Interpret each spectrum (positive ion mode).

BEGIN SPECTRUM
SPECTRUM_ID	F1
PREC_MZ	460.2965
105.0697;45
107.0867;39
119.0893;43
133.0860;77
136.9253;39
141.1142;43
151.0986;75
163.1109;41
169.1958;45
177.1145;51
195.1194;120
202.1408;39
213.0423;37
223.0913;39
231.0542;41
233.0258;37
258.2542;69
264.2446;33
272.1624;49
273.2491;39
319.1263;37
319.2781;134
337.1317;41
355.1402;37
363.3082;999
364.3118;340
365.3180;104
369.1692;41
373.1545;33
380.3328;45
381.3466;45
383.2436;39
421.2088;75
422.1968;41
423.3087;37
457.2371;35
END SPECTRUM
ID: Tentatively CCCCCCCCCCCCOCCOCCOCCOCCOS(=O)(=O)O or a related isomer (C20H42O8S, [M+NH4]+). Likely class: Organic sulfuric acids and derivatives. This scan alone may not settle the call. (p = 0.56). It comes off at 6.3 min.
Candidates for C20H42O8S [M+NH4]+, with the chance of each: CCCCCCCCCCCCOCCOCCOCCOCCOS(=O)(=O)O (56%) | something else (44%)
Fragment ions: m/z 105.0697 C8H9+ | m/z 119.0893 C6H15S+ | m/z 133.0860 C6H13O3+ | m/z 163.1109 C11H15O+ | m/z 169.1958 C12H25+ | m/z 363.3082 C20H43O5+ (H3NO3S lost)

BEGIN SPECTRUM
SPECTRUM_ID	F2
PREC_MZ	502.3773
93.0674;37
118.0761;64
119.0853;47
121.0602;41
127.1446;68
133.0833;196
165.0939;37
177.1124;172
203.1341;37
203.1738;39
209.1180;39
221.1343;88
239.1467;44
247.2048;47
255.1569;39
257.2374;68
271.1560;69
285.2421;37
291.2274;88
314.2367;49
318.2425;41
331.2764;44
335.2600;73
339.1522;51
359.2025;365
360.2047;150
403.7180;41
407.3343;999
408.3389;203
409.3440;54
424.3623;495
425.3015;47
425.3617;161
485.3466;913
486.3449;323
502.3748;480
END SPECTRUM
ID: Tentative composition C27H52NO7+. This scan alone may not settle the call. (p = 0.84). It comes off at 6.5 min.
Fragment ions: m/z 119.0853 C9H11+ | m/z 239.1467 C10H23O6+ | m/z 247.2048 C17H27O+ | m/z 359.2025 C18H31O7+ | m/z 407.3343 C22H47O6+ (C5H5NO lost) | m/z 425.3617 C26H49O4+ (CH3NO3 lost) | m/z 485.3466 C27H49O7+ (NH3 lost) | m/z 486.3449 C26H48NO7+ (CH4 lost) | m/z 502.3748 C27H52NO7+ precursor

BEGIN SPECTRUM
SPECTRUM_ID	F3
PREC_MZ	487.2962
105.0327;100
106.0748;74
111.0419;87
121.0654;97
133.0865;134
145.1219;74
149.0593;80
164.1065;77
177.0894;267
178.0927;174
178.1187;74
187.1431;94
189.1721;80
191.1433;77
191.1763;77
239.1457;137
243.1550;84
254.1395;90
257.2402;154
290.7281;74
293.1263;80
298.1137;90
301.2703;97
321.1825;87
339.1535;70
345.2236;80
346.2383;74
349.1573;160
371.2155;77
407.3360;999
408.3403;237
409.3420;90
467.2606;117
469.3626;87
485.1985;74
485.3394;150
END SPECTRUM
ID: Tentatively C12-alkyl-5-ethoxy-sulfate, CCCCCCCCCCCCOCCOCCOCCOCCOCCOS(=O)(=O)O or a related isomer (C22H46O9S, [M+H]+). Likely class: Organic sulfuric acids and derivatives. This scan alone may not settle the call. (p = 0.65). It comes off at 6.4 min.
Candidates for C22H46O9S [M+H]+, with the chance of each: C12-alkyl-5-ethoxy-sulfate, CCCCCCCCCCCCOCCOCCOCCOCCOCCOS(=O)(=O)O (65%) | something else (35%)
Fragment ions: m/z 105.0327 C7H5O+ | m/z 111.0419 C6H7O2+ | m/z 121.0654 C8H9O+ | m/z 133.0865 C6H13O3+ | m/z 145.1219 C8H17O2+ | m/z 149.0593 C9H9O2+ | m/z 177.0894 C11H13O2+ | m/z 191.1763 C14H23+ | m/z 243.1550 C13H23O4+ | m/z 301.2703 C18H37O3+ | m/z 407.3360 C22H47O6+ (SO3 lost)

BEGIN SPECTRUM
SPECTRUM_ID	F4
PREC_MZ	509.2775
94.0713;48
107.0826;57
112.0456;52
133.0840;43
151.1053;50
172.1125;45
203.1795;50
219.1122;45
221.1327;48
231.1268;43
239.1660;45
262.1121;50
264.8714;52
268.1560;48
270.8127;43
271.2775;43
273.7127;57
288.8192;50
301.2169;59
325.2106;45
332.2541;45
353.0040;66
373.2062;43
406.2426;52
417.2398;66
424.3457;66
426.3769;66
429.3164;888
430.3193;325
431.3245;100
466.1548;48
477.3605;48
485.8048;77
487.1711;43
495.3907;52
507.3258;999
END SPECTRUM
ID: Tentative composition C22H46NaO9S+. This scan alone may not settle the call. Some main peaks are unassigned, so the spectrum may be mixed. It comes off at 6.5 min.

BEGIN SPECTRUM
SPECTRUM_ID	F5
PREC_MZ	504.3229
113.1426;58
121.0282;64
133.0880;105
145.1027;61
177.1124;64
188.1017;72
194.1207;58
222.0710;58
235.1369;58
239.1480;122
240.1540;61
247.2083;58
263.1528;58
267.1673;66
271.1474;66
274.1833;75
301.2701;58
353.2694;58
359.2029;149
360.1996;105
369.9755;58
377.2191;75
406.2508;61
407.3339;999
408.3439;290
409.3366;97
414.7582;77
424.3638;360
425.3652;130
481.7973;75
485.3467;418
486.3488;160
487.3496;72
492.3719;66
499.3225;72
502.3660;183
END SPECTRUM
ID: Tentative composition C22H50NO9S+. This scan alone may not settle the call. It comes off at 6.4 min.

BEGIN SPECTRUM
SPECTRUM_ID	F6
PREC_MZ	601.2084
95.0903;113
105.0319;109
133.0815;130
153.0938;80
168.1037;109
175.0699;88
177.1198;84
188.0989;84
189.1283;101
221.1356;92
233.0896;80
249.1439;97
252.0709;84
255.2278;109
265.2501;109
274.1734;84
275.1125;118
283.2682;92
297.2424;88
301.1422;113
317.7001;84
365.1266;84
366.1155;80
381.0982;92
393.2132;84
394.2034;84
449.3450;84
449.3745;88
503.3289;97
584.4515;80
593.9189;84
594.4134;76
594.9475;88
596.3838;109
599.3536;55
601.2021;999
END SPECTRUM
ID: Tentative composition C32H34NaO10+. This ion alone may not settle the call. It comes off at 6.4 min.

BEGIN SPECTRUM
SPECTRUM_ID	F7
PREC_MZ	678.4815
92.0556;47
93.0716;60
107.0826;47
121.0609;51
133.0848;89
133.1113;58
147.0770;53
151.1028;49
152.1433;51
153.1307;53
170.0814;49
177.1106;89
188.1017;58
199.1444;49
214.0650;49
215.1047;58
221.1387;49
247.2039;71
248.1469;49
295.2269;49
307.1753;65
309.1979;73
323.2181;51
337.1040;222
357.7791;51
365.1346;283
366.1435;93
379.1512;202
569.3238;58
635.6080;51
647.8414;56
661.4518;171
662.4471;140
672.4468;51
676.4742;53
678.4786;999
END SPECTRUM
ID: Tentative composition C35H68NO11+. This scan alone may not settle the call. It comes off at 6.4 min.

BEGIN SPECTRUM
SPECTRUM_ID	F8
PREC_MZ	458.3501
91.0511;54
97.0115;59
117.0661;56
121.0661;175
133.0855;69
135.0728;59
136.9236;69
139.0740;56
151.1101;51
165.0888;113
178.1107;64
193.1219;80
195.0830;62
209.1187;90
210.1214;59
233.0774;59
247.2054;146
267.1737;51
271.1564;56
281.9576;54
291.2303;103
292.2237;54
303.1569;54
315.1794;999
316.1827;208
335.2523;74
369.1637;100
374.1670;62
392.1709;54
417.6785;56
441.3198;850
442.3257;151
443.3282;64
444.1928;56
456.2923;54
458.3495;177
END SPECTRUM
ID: Tentatively CCCCCCC(C)(C)c1ccc(OCCOCCOCCOCCOCCO)cc1 or a related isomer (C25H44O6, [M+NH4]+). Likely class: Benzene and substituted derivatives. (p = 0.51). It comes off at 6.5 min.
Candidates for C25H44O6 [M+NH4]+, with the chance of each: CCCCCCC(C)(C)c1ccc(OCCOCCOCCOCCOCCO)cc1 (42%) | CCCCCCCCCc1ccc(OCCOCCOCCOCCOCCO)cc1 (6%) | CCCCCC(C)(CC)c1ccc(OCCOCCOCCOCCOCCO)cc1 (4%) | something else (48%)
Fragment ions: m/z 97.0115 CH5O5+ | m/z 139.0740 C8H11O2+ | m/z 151.1101 C10H15O+ | m/z 165.0888 C10H13O2+ | m/z 193.1219 C12H17O2+ | m/z 195.0830 C7H15O6+ | m/z 247.2054 C17H27O+ | m/z 315.1794 C16H27O6+ | m/z 441.3198 C25H45O6+ (NH3 lost) | m/z 458.3495 C25H48NO6+ precursor

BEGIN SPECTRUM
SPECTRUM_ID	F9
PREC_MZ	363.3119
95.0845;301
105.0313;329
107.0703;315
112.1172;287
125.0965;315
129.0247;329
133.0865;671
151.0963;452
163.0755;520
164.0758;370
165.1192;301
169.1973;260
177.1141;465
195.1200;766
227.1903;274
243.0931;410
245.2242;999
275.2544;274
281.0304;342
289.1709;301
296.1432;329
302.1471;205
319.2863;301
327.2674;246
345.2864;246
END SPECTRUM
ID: Tentatively 3,6,9,12-Tetraoxatetracosan-1-ol, CCCCCCCCCCCCOCCOCCOCCOCCO or a related isomer (C20H42O5, [M+H]+). It comes off at 6.3 min.

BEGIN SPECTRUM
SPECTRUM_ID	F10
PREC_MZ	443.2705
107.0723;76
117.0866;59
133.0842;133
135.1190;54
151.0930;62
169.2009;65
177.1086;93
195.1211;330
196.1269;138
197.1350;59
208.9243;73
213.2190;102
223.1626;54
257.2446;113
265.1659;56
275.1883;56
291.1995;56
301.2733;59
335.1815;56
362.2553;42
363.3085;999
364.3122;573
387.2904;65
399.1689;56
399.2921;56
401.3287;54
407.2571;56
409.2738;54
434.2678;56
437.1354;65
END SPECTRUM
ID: Tentatively CCCCCCCCCCCCOCCOCCOCCOCCOS(=O)(=O)O or a related isomer (C20H42O8S, [M+H]+). (p = 0.54). It comes off at 6.3 min.
Candidates for C20H42O8S [M+H]+, with the chance of each: CCCCCCCCCCCCOCCOCCOCCOCCOS(=O)(=O)O (54%) | something else (46%)
Fragment ions: m/z 133.0842 C6H13O3+ | m/z 197.1350 C12H21S+ | m/z 213.2190 C14H29O+ | m/z 257.2446 C16H33O2+ | m/z 265.1659 C12H25O6+ | m/z 291.1995 C15H31O3S+ | m/z 301.2733 C18H37O3+ | m/z 363.3085 C20H43O5+ (SO3 lost) | m/z 407.2571 C20H39O8+ (H4S lost) | m/z 409.2738 C20H41O8+ (H2S lost)

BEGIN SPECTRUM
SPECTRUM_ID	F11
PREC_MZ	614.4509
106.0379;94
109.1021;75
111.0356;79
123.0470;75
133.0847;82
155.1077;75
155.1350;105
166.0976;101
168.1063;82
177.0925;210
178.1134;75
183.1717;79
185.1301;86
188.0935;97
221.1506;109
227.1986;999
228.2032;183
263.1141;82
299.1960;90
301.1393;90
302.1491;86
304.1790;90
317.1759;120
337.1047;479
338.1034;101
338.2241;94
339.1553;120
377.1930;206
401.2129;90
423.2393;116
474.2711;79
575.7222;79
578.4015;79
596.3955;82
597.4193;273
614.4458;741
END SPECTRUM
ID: Likely CCCCCCCCCCCC(=O)OCCOCCOCCOCCOCCOCCOCCOCCOCCO or a close isomer (C30H60O11, [M+NH4]+). It comes off at 6.3 min.

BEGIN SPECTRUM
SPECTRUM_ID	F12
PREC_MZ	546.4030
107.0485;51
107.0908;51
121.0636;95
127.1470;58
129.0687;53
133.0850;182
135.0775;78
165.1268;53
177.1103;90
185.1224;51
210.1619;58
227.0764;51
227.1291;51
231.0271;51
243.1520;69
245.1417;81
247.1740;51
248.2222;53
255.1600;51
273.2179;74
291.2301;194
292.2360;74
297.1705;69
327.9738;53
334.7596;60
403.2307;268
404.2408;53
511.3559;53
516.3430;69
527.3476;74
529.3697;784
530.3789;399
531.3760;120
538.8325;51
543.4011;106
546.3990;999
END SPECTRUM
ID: Ion C29H56NO8+, likely [M+NH4]+ of C29H52O8; structure open. This scan alone may not settle the call. (p = 0.78). It comes off at 6.4 min.
Fragment ions: m/z 107.0485 C7H7O+ | m/z 121.0636 C8H9O+ | m/z 127.1470 C9H19+ | m/z 129.0687 C10H9+ | m/z 165.1268 C11H17O+ | m/z 227.0764 C7H15O8+ | m/z 248.2222 C13H30NO3+ | m/z 273.2179 C19H29O+ | m/z 291.2301 C19H31O2+ | m/z 403.2307 C20H35O8+ | m/z 511.3559 C29H51O7+ (H2O + NH3 lost) | m/z 529.3697 C29H53O8+ (NH3 lost) | m/z 546.3990 C29H56NO8+ precursor

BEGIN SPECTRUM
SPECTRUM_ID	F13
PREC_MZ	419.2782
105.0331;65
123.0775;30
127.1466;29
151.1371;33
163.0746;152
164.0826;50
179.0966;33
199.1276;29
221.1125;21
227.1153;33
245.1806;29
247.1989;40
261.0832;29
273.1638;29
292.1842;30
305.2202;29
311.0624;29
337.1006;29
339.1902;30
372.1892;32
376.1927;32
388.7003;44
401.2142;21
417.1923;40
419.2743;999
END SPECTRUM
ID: Tentative composition C23H40NaO5+. This ion alone may not settle the call. (p = 0.81). It comes off at 6.5 min.
Fragment ions: m/z 105.0331 C7H5O+ | m/z 123.0775 C6H12NaO+ | m/z 127.1466 C9H19+ | m/z 163.0746 C10H11O2+ | m/z 199.1276 C9H20NaO3+ | m/z 221.1125 C11H18NaO3+ | m/z 247.1989 C15H28NaO+ | m/z 273.1638 C12H26NaO5+ | m/z 419.2743 C23H40NaO5+ precursor

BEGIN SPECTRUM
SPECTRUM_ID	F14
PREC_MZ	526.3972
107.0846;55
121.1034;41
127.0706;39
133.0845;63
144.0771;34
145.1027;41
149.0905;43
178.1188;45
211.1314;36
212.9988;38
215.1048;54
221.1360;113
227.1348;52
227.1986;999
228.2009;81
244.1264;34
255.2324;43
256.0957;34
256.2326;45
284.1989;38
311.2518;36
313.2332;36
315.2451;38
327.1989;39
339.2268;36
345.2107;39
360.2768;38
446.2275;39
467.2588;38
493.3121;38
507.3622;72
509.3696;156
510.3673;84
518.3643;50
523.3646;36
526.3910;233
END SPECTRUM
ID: Tentatively CCCCCCCCCCCC(=O)OCCOCCOCCOCCOCCOCCOCCO or a related isomer (C26H52O9, [M+NH4]+). This scan alone may not settle the call. (p = 0.65). It comes off at 6.3 min.
Candidates for C26H52O9 [M+NH4]+, with the chance of each: CCCCCCCCCCCC(=O)OCCOCCOCCOCCOCCOCCOCCO (65%) | something else (35%)
Fragment ions: m/z 107.0846 C8H11+ | m/z 133.0845 C6H13O3+ | m/z 215.1048 C14H15O2+ | m/z 221.1360 C10H21O5+ | m/z 227.1986 C14H27O2+ | m/z 255.2324 C16H31O2+ | m/z 509.3696 C26H53O9+ (NH3 lost) | m/z 526.3910 C26H56NO9+ precursor

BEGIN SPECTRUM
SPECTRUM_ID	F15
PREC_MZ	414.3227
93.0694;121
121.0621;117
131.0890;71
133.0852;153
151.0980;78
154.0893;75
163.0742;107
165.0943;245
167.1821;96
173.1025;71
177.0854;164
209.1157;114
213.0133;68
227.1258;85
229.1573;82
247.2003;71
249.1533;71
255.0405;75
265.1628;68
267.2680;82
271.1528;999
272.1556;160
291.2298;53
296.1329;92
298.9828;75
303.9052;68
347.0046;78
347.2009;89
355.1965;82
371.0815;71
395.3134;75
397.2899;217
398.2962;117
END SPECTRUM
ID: Tentative composition C23H44NO5+. (p = 0.83). It comes off at 6.5 min.
Fragment ions: m/z 93.0694 C7H9+ | m/z 163.0742 C10H11O2+ | m/z 209.1157 C12H17O3+ | m/z 227.1258 C12H19O4+ | m/z 267.2680 C18H35O+ | m/z 271.1528 C14H23O5+ | m/z 397.2899 C23H41O5+ (NH3 lost)

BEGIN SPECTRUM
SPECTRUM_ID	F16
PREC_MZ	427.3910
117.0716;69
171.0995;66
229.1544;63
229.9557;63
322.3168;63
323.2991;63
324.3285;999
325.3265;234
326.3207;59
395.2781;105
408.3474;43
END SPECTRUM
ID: Composition C25H51N2O3+; not identified further. This scan alone may not settle the call. It comes off at 6.4 min.

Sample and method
Source: Homo sapiens
Instrument: maXis
Material: skin swab
Project: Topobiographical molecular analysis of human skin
